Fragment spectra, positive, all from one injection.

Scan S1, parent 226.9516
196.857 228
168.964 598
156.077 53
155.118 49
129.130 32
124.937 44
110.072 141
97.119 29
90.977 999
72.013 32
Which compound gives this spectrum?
Reads as inorganic or metal-containing ion. A better scan would help confirm this. Estimated probability 0.78. RT = 0.2 min

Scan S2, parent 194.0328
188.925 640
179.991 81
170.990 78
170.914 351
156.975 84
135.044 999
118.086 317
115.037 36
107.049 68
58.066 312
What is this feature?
Ion formula probably C6H9KN3O2+. Another ion of the same compound would help confirm this. RT = 0.3 min

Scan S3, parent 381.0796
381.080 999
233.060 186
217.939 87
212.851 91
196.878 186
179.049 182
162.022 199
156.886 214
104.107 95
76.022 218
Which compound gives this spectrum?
Fragments with one fitting formula: 104.107 C5H14NO+. Commonly read as 104.107 (choline), though other structures fit. RT = 0.3 min

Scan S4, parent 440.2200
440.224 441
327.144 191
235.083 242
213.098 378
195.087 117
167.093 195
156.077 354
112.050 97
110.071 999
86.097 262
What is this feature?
Fragments with one fitting formula: 112.050 C4H6N3O+, 110.071 C5H8N3+, 86.097 C5H12N+. Commonly read as 110.071 (histidine immonium), 86.097 (leucine or isoleucine immonium), though other structures fit. RT = 0.4 min

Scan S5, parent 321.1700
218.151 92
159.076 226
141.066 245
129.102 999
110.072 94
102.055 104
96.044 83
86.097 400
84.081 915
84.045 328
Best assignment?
Fragments with one fitting formula: 159.076 C6H11N2O3+, 141.066 C6H9N2O2+, 129.102 C6H13N2O+, 102.055 C4H8NO2+, 96.044 C5H6NO+, 86.097 C5H12N+, 84.081 C5H10N+, 84.045 C4H6NO+. Commonly read as 86.097 (leucine or isoleucine immonium), 84.081 (lysine or pipecolate immonium), 84.045 (glutamate or glutamine fragment), though other structures fit. RT = 0.4 min

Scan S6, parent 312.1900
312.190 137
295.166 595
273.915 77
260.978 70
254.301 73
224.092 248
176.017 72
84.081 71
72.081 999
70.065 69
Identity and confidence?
Likely formula C15H25N3O4 ([M+H]+, ion C15H26N3O4+). Estimated probability 0.76. RT = 0.4 min.
Fragment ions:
70.065 = C4H8N+
72.081 = C4H10N+
84.081 = C5H10N+
224.092 = C11H14NO4+
295.166 = C15H23N2O4+
312.190 = precursor

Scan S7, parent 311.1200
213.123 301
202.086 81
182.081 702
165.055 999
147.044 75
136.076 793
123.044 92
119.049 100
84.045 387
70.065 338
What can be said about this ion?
Fragments with one fitting formula: 136.076 C8H10NO+, 123.044 C7H7O2+, 84.045 C4H6NO+, 70.065 C4H8N+. Commonly read as 136.076 (tyrosine immonium), 84.045 (glutamate or glutamine fragment), 70.065 (proline immonium), though other structures fit. RT = 0.5 min

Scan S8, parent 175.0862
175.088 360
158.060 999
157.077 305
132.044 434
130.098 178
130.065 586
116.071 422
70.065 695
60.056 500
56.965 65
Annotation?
Likely formula C10H10N2O ([M+H]+, ion C10H11N2O+). Estimated probability 0.83. RT = 0.5 min.
Fragment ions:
70.065 = C4H8N+
130.065 = C9H8N+
132.044 = C8H6NO+
157.077 = C10H9N2+
158.060 = C10H8NO+
175.088 = precursor

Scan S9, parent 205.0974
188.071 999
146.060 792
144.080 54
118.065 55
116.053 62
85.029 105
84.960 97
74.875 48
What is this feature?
Likely Tryptophan, NC(Cc1c[nH]c2ccccc12)C(=O)O (C11H12N2O2, [M+H]+). Class: Indoles and derivatives. Estimated probability 0.82. RT = 0.8 min.
Fragment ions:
85.029 = C4H5O2+
118.065 = C8H8N+ (piece *c1c[nH]c2ccccc12)
144.080 = C10H10N+
146.060 = C9H8NO+
188.071 = C11H10NO2+
Structure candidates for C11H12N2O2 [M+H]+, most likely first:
Tryptophan, NC(Cc1c[nH]c2ccccc12)C(=O)O (0.82)
something else (0.18)

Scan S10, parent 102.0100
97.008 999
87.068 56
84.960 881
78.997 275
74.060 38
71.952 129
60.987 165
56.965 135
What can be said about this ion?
Reads as calcium adduct ion (CaCH6N2O+). Estimated probability 0.52. RT = 0.9 min

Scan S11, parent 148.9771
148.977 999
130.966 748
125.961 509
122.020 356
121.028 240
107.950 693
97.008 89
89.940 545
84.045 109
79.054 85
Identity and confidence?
Reads as iron adduct ion (FeC2H7NO3+). Estimated probability 0.97. RT = 3.0 min

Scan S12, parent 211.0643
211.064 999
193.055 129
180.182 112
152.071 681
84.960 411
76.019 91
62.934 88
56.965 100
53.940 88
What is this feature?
Precursor loses H2O to 193.055. Fragments with one fitting formula: 152.071 C8H10NO2+. RT = 3.3 min

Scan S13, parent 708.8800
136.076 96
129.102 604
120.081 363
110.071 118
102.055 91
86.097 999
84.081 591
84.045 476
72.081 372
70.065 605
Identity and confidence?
Fragments with one fitting formula: 136.076 C8H10NO+, 129.102 C6H13N2O+, 120.081 C8H10N+, 110.071 C5H8N3+, 102.055 C4H8NO2+, 86.097 C5H12N+, 84.081 C5H10N+, 84.045 C4H6NO+, 72.081 C4H10N+, 70.065 C4H8N+. Commonly read as 120.081 (phenylalanine immonium), 86.097 (leucine or isoleucine immonium), 84.081 (lysine or pipecolate immonium), though other structures fit. RT = 3.8 min

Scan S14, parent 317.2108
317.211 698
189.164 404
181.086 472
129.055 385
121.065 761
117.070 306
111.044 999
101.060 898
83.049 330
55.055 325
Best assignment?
Fragments with one fitting formula: 129.055 C6H9O3+, 121.065 C8H9O+, 117.070 C9H9+, 111.044 C6H7O2+, 101.060 C5H9O2+, 83.049 C5H7O+, 55.055 C4H7+. RT = 3.9 min

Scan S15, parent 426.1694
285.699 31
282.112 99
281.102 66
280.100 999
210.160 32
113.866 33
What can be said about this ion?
Ion formula probably C19H28N3O6S+. Estimated probability 0.58. RT = 4.0 min.
Fragment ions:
280.100 = C14H18NO3S+
Structure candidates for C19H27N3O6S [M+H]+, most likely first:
NC(CCC(=O)NC(CSCCCc1ccccc1)C(=O)NCC(=O)O)C(=O)O (0.18)
something else (0.82)

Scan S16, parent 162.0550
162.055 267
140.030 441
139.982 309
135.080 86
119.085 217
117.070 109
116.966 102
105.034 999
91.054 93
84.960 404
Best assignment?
Composition C9H8NO2+; not identified further. RT = 4.3 min

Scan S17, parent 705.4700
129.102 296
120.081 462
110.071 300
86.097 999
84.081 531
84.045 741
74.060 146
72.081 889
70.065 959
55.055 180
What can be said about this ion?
Fragments with one fitting formula: 129.102 C6H13N2O+, 120.081 C8H10N+, 110.071 C5H8N3+, 86.097 C5H12N+, 84.081 C5H10N+, 84.045 C4H6NO+, 74.060 C3H8NO+, 72.081 C4H10N+, 70.065 C4H8N+, 55.055 C4H7+. Commonly read as 120.081 (phenylalanine immonium), 110.071 (histidine immonium), 86.097 (leucine or isoleucine immonium), though other structures fit. RT = 4.5 min

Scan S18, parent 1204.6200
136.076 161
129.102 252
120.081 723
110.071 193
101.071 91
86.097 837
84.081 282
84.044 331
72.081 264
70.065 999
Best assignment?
Fragments with one fitting formula: 136.076 C8H10NO+, 120.081 C8H10N+, 110.071 C5H8N3+, 101.071 C4H9N2O+, 86.097 C5H12N+, 84.081 C5H10N+, 84.044 C4H6NO+, 72.081 C4H10N+, 70.065 C4H8N+. Commonly read as 136.076 (tyrosine immonium), 120.081 (phenylalanine immonium), 110.071 (histidine immonium), though other structures fit. RT = 4.7 min

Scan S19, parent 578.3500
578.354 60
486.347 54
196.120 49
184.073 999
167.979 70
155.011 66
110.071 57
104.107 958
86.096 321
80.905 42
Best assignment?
Fragments with one fitting formula: 110.071 C5H8N3+, 104.107 C5H14NO+, 86.096 C5H12N+. Commonly read as 104.107 (choline), though other structures fit. RT = 4.9 min

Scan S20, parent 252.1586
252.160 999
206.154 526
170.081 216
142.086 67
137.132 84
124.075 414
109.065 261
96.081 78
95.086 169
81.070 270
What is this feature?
Ion formula probably C14H22NO3+. Estimated probability 0.62. RT = 4.9 min.
Fragment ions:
81.070 = C6H9+
95.086 = C7H11+
96.081 = C6H10N+
109.065 = C7H9O+
124.075 = C7H10NO+
137.132 = C10H17+
142.086 = C7H12NO2+
170.081 = C8H12NO3+
206.154 = C13H20NO+
252.160 = precursor
Structure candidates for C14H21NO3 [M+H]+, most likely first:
14-hydroxy-14-azadispiro[5.1.58.26]pentadecane-7,15-dione, O=C1N(O)C2(CCCCC2)C(=O)C12CCCCC2 (0.11)
something else (0.89)

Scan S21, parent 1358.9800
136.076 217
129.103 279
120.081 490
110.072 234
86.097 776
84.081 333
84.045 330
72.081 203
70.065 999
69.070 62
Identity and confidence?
Fragments with one fitting formula: 129.103 C6H13N2O+, 120.081 C8H10N+, 86.097 C5H12N+, 84.081 C5H10N+, 84.045 C4H6NO+, 72.081 C4H10N+, 70.065 C4H8N+, 69.070 C5H9+. Commonly read as 120.081 (phenylalanine immonium), 86.097 (leucine or isoleucine immonium), 84.081 (lysine or pipecolate immonium), though other structures fit. RT = 4.9 min

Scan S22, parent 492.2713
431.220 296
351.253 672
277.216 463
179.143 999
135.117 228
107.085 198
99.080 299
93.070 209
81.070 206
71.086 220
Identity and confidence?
Ion formula probably C23H43NO8P+. Estimated probability 0.69. RT = 5.0 min.
Fragment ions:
71.086 = C5H11+
81.070 = C6H9+
93.070 = C7H9+
99.080 = C6H11O+
107.085 = C8H11+
135.117 = C10H15+
179.143 = C12H19O+
277.216 = C18H29O2+
351.253 = C21H35O4+
431.220 = C21H36O7P+

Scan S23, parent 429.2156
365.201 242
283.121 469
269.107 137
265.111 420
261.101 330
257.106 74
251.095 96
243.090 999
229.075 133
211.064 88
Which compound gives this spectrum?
Precursor loses CH2O2 + H2O to 365.201. Formula candidates: C19H33N4O5S+, score 0.14. RT = 5.1 min

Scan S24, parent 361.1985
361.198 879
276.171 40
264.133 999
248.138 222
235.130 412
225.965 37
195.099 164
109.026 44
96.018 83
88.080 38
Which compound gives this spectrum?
Ion formula probably C19H30NaO5+. Another ion of the same compound would help confirm this. Estimated probability 0.56. RT = 5.1 min.
Fragment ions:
109.026 = C4H6NaO2+
195.099 = C9H16NaO3+
235.130 = C12H20NaO3+
361.198 = precursor

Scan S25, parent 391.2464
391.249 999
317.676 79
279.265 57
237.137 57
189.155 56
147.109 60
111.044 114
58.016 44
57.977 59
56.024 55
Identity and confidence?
Composition C23H35O5+; not identified further. A better scan would help confirm this. RT = 5.2 min

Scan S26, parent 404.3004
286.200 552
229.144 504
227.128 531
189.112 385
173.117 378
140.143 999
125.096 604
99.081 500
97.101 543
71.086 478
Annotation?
Ion formula probably C21H42NO6+. Estimated probability 0.75. RT = 5.2 min.
Fragment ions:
71.086 = C5H11+
97.101 = C7H13+
99.081 = C6H11O+
125.096 = C8H13O+
140.143 = C9H18N+
173.117 = C9H17O3+
189.112 = C9H17O4+
229.144 = C12H21O4+

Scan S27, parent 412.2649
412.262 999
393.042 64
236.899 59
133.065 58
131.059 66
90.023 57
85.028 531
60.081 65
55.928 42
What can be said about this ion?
Fragments with one fitting formula: 85.028 C4H5O2+, 60.081 C3H10N+. Commonly read as 85.028 (the acylcarnitine marker), though other structures fit. RT = 5.2 min

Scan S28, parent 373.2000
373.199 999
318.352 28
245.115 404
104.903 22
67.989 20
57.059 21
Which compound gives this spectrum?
Composition C20H30NaO5+; not identified further. A better scan would help confirm this. Estimated probability 0.92. RT = 5.5 min.
Fragment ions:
245.115 = C13H18NaO3+
373.199 = precursor

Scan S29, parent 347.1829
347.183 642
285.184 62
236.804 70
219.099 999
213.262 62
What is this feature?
Ion formula probably C18H28NaO5+. Estimated probability 0.85. RT = 5.5 min.
Fragment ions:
219.099 = C11H16NaO3+
347.183 = precursor

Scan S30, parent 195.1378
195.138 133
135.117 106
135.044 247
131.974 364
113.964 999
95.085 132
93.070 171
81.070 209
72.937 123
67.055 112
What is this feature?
Composition C12H19O2+; not identified further. Much of the strong signal is not assigned to this ion. RT = 5.6 min

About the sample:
Source: Mus musculus
Mass spectrometer: Q Exactive
Preparation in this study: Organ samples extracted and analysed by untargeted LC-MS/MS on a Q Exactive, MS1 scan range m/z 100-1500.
Sample: material: lung; sex: female
Data set: ABX 3D Mouse Plates 22-28
MassIVE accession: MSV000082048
